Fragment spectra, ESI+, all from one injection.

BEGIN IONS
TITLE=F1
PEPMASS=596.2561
126.0270 15
145.1055 2
147.1226 2
159.1216 4
161.1379 2
185.1373 3
199.1526 6 C12H23S+
208.0678 14
209.1361 6 C13H21S+
211.1525 3
213.1679 6 C13H25S+
225.1677 2
227.1471 13 C13H23OS+
227.1833 5 C14H27S+
228.1504 3
229.1623 3
241.1987 3
295.2102 2
295.2455 2
319.2446 13
320.2490 3
335.2404 7
337.2557 46
338.2591 13
352.1610 4
354.1761 2
368.1927 2
460.2536 5
461.2596 2
462.2693 100
463.2722 31
464.2708 8
478.2644 8
479.2673 2
480.2795 9 C22H42NO10+
481.2831 3
END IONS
Tentatively 3-Sulfocholyltaurine, CC(CCC(=O)NCCS(=O)(=O)O)C1CCC2C3C(O)CC4CC(OS(=O)(=O)O)CCC4(C)C3CC(O)C12C or a related isomer (C26H45NO10S2, [M+H]+). Likely class: Steroids and steroid derivatives. Eluted at 4.1 min.
Candidates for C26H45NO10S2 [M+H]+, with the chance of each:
- 3-Sulfocholyltaurine, CC(CCC(=O)NCCS(=O)(=O)O)C1CCC2C3C(O)CC4CC(OS(=O)(=O)O)CCC4(C)C3CC(O)C12C: 40%
- CC(CCC(=O)NCCS(=O)(=O)O)C1CCC2C3C(OS(=O)(=O)O)CC4CC(O)CCC4(C)C3CC(O)C12C: 13%
- CC(CCC(=O)NCCS(=O)(=O)O)C1CCC2C3C(OS(=O)(=O)O)C(O)C4CC(O)CCC4(C)C3CCC12C: 6%
- none of these: 41%

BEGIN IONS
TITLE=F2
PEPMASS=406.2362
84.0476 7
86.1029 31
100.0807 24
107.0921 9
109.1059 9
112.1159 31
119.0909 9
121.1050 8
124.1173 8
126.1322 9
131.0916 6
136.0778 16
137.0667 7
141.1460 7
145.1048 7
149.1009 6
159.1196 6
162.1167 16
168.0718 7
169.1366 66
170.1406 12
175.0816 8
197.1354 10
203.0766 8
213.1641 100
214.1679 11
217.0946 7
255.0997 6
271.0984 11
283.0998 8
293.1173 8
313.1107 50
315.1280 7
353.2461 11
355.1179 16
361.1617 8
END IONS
Best ion formula, uncertain: C21H32N3O5+. This scan alone may not settle the call. Some main peaks are unassigned, so the spectrum may be mixed. Eluted at 4.1 min.

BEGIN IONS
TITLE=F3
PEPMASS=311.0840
65.0467 1
80.0577 1
92.0552 18
93.0602 1
108.0497 38 C3H10NOS+
109.0536 3
110.0657 4
120.0599 1
124.0561 2
125.0633 3
126.0715 1
127.0556 4 C10H7+
141.0583 3
154.0657 12
155.0733 9
156.0161 38
156.0814 100 C11H10N+
157.0204 2
157.0531 1
157.0848 6
158.0136 1
158.0858 1
173.0629 9
218.0276 9 C11H8NO2S+
230.0834 5
245.1070 14 C12H13N4O2+
311.0844 18 precursor
END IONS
Likely Sulfadimethoxine, COc1cc(NS(=O)(=O)c2ccc(N)cc2)nc(OC)n1 (C12H14N4O4S, [M+H]+). Likely class: Benzene and substituted derivatives. Eluted at 4.1 min.
Candidates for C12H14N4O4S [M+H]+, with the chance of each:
- Sulfadimethoxine, COc1cc(NS(=O)(=O)c2ccc(N)cc2)nc(OC)n1: 77%
- sulphamoprine, COc1cc(OC)nc(NS(=O)(=O)c2ccc(N)cc2)n1: 9%
- Sulfadoxine, COc1ncnc(NS(=O)(=O)c2ccc(N)cc2)c1OC: 5%
- none of these: 9%

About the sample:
Sample origin: Mus musculus
Acquired on: impact
Run details: time: day 7 post-infection; latitude and longitude as deposited: 32.84 N, 117.26 W; treatment: uninfected control; extract: 50% methanol; method: LC-MS C18 positive ESI, maXis Impact; material: feces; infection phase: post; health: healthy
Keywords: Chagas, fecal, Trypanosoma cruzi
